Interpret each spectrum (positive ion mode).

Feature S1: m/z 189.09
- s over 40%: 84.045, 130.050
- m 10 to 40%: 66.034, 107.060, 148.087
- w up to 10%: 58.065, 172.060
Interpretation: Small ions: 148.087 C8H10N3+, 66.034 C4H4N+, 58.065 C3H8N+. Retention time: 564 s.

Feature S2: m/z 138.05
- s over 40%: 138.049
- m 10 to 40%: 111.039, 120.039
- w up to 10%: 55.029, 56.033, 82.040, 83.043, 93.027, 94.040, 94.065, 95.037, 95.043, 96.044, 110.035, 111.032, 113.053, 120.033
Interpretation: No confident match or formula. Retention time: 566 s.

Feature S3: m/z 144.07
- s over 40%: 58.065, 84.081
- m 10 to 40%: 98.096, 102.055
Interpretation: Small ions: 98.096 C6H12N+, 84.081 C5H10N+. Retention time: 566 s.

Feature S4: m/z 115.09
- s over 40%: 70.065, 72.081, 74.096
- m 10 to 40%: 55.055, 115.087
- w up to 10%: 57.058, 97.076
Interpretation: No confident match or formula. Retention time: 567 s.

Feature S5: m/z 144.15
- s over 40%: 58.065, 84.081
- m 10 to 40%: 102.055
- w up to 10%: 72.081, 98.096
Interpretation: Small ions: 84.081 C5H10N+, 72.081 C4H10N+, 58.065 C3H8N+. Retention time: 567 s.

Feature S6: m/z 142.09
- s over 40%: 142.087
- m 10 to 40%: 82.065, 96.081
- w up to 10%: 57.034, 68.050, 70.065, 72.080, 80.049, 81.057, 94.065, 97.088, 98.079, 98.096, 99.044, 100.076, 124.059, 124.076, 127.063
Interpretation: Unknown. Retention time: 567 s.

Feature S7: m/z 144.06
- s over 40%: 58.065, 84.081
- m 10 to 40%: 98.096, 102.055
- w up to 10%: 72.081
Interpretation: Small ions: 84.081 C5H10N+, 58.065 C3H8N+. Retention time: 568 s.

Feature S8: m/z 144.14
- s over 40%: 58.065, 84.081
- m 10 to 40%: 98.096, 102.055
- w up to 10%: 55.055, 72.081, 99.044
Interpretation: Small ions: 84.081 C5H10N+, 72.081 C4H10N+, 58.065 C3H8N+. Retention time: 568 s.

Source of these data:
Species: Homo sapiens
Acquired on: Q Exactive
Clinical group: resistant hypertension patients
Smoking: NonSmoker
Extract: chloroform/methanol/water (1:3:1)
Method: pHILIC, Q Exactive, positive mode MS/MS
Material: urine
Title: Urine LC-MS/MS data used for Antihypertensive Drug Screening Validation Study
